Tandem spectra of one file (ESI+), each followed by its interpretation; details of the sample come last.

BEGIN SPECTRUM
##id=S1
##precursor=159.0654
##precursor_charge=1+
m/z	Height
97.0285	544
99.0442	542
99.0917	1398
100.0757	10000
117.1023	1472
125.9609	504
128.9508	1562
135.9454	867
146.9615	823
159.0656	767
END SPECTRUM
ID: Likely formula C7H10O4 ([M+H]+, ion C7H11O4+). Some main peaks are unassigned, so the spectrum may be mixed. Retention 1.2 min.

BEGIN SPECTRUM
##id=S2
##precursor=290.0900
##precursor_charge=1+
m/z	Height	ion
102.0553	622	C4H8NO2+
111.0442	1953	C6H7O2+
138.0551	604	C7H8NO2+
184.0609	992	C8H10NO4+
198.0766	626	C9H12NO4+
216.0869	932	C9H14NO5+
226.0705	776	C10H12NO5+
228.0870	1377	C10H14NO5+
244.0818	1769	C10H14NO6+
290.0862	10000	C11H16NO8+ (precursor)
END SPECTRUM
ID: Tentative composition C11H16NO8+. Retention 1.2 min.

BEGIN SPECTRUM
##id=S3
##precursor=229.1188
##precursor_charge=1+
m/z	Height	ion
98.9844	2175
117.0548	306	C5H9O3+
123.0918	437	C7H11N2+
125.0713	263	C6H9N2O+
151.0869	1089	C8H11N2O+
173.0217	298
179.0818	934	C9H11N2O2+
197.0924	6436	C9H13N2O3+
211.1081	2035	C10H15N2O3+
229.1188	10000	C10H17N2O4+ (precursor)
END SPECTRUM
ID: Likely formula C10H16N2O4 ([M+H]+, ion C10H17N2O4+). Retention 1.2 min.

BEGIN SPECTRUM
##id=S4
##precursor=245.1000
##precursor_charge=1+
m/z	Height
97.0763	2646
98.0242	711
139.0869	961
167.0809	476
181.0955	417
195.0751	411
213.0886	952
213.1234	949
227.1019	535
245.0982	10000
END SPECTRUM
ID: Tentative composition C9H18NaO6+. This spectrum alone may not be enough to confirm it. Retention 1.2 min.

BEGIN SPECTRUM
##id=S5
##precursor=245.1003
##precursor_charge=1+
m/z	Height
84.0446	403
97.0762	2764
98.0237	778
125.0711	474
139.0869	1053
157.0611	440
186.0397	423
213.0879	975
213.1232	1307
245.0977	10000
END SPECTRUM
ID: By mass alone: 98.0237 C4H4NO2+, 97.0762 C5H9N2+, 84.0446 C4H6NO+. Retention 1.2 min.

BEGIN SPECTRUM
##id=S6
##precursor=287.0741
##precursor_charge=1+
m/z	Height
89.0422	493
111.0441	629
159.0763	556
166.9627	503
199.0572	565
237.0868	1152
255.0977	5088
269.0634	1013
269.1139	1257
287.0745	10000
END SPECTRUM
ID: Likely formula C10H16O8 ([M+Na]+, ion C10H16NaO8+). Retention 1.3 min.

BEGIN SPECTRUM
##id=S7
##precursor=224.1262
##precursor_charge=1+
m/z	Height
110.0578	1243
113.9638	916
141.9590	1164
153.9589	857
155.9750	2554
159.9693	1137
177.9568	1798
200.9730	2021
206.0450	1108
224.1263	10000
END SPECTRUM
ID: Tentative composition C10H19NNaO3+. Another ion of the same compound would help confirm this. Retention 1.3 min.

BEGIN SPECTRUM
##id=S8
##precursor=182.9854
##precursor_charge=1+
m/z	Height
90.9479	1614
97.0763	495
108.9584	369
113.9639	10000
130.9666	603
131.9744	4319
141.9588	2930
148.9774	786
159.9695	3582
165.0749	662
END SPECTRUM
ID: Reads as inorganic or metal-containing ion. Retention 1.3 min.

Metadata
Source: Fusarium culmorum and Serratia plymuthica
Mass spectrometer: Q-Exactive
Preparation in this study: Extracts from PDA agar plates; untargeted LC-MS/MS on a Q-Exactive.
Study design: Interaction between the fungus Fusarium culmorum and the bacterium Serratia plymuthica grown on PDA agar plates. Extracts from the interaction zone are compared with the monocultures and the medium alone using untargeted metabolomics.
Medium: PDA agar
Treatment: co-culture interaction zone
Title: Fusarium - Serratia Interaction
Tags: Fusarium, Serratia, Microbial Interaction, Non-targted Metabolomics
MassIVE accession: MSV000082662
